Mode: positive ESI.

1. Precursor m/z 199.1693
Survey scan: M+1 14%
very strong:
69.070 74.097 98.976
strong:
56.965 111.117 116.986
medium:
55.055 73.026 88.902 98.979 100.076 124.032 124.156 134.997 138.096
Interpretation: Tentative composition C12H23O2+. Much of the strong signal is not assigned to this ion. tR 17.5 min. CE 35.

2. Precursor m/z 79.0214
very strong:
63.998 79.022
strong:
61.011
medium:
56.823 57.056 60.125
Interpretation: [M+H]+ of C2H6OS; a weak lead is Dimethyl sulfoxide, C[S+](C)[O-] or something close to it. (p = 0.53). tR 17.7 min. CE 35.
Chance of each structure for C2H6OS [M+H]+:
Dimethyl sulfoxide, C[S+](C)[O-], p=48%
2-Mercaptoethanol, OCCS, p=16%
1-sulfanylethanol, CC(O)S, p=6%
none of these, p=30%
Assigned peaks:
61.011 = C2H5S+ (loss of H2O)
79.022 = C2H7OS+ (precursor)

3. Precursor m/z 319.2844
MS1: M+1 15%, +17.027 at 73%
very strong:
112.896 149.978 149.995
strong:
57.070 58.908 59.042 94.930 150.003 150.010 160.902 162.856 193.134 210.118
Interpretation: Tentative composition C18H39O4+. This ion alone may not settle the call. Much of the strong signal is not assigned to this ion. tR 17.7 min. CE 35.

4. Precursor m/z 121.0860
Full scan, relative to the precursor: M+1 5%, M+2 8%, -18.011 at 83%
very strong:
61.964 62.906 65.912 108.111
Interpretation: C5H13O3+; most likely C5H12O3 as [M+H]+. No structure assigned. Much of the strong signal is not assigned to this ion. tR 17.6 min. CE 35.

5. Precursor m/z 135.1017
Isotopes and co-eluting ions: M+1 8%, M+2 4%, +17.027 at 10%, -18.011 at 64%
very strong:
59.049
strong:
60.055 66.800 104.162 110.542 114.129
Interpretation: C6H15O3+; most likely C6H14O3 as [M+H]+. No structure assigned. Much of the strong signal is not assigned to this ion. tR 17.7 min. CE 35.

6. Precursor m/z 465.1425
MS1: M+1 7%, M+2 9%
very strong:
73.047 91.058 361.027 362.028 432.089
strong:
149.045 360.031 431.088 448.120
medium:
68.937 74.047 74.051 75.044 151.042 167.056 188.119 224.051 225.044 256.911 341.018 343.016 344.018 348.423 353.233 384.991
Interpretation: Reads as metal adduct ion. (p = 0.81). tR 17.6 min. CE 35.

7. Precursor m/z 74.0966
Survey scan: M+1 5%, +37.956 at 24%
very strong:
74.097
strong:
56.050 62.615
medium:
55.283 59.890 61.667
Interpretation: Composition C4H12N+; not identified further. A better scan would help confirm this. tR 17.6 min. CE 35.

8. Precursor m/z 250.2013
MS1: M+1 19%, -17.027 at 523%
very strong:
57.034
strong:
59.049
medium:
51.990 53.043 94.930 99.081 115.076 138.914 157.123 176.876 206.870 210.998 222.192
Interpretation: Tentative composition C12H28NO4+. (p = 0.67). tR 17.6 min. CE 35.
Chance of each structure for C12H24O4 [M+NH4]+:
C=CCOCC(C)OCC(C)OCC(C)O, p=31%
2-[2-(2-prop-2-enoxypropoxy)propoxy]propan-1-ol, C=CCOC(C)COC(C)COC(C)CO, p=5%
none of these, p=64%
Assigned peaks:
57.034 = C3H5O+ (loss of C9H23NO3)
59.049 = C3H7O+ (loss of C9H21NO3)
99.081 = C6H11O+ (loss of C6H17NO3)
115.076 = C6H11O2+ (loss of C6H17NO2)
157.123 = C9H17O2+ (loss of C3H11NO2)

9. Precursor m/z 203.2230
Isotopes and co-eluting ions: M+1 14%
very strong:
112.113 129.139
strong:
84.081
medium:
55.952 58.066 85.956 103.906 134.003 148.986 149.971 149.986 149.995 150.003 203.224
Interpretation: Composition C10H27N4+; not identified further. A better scan would help confirm this. Much of the strong signal is not assigned to this ion. tR 17.6 min. CE 35.

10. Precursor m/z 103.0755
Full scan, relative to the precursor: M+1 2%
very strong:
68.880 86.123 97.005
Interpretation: Composition C5H11O2+; not identified further. Possibly formed in the source. Much of the strong signal is not assigned to this ion. tR 17.6 min. CE 35.

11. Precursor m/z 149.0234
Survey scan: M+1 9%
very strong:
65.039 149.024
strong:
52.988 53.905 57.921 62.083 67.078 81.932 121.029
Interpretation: Composition C8H5O3+; not identified further. tR 17.6 min. CE 35.

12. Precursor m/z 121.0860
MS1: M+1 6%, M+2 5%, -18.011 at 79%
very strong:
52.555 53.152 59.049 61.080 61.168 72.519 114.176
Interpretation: Composition C5H13O3+; not identified further. A better scan would help confirm this. Much of the strong signal is not assigned to this ion. tR 17.7 min. CE 35.

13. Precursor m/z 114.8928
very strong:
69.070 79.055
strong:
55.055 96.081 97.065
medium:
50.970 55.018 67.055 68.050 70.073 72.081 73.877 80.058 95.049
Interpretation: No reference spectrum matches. No formula scored well. The spectrum may be mixed. tR 17.5 min. CE 35.

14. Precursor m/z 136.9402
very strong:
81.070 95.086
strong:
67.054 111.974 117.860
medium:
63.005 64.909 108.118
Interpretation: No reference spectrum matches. No formula scored well. The spectrum may be mixed. tR 17.5 min. CE 35.

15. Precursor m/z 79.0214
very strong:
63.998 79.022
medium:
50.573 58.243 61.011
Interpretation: [M+H]+ of C2H6OS; best candidate, uncertain: Dimethyl sulfoxide, C[S+](C)[O-]. (p = 0.69). tR 17.6 min. CE 35.
Chance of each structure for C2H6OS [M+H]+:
Dimethyl sulfoxide, C[S+](C)[O-], p=69%
none of these, p=31%
Assigned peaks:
61.011 = C2H5S+ (loss of H2O)
79.022 = C2H7OS+ (precursor)

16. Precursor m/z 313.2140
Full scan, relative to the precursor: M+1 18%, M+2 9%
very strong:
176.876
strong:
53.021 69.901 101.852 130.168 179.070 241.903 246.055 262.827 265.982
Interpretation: Composition C16H34KO3+; not identified further. This ion alone may not settle the call. Much of the strong signal is not assigned to this ion. tR 17.7 min. CE 35.

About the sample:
Species: Vibrio cholerae
Mass spectrometer: Thermo Fusion Orbitrap
Sample metadata: method: hilic pos; material: bacterial cells; strain: N16961 background; factor: mutanat; sample source: Bacterial origin
Title: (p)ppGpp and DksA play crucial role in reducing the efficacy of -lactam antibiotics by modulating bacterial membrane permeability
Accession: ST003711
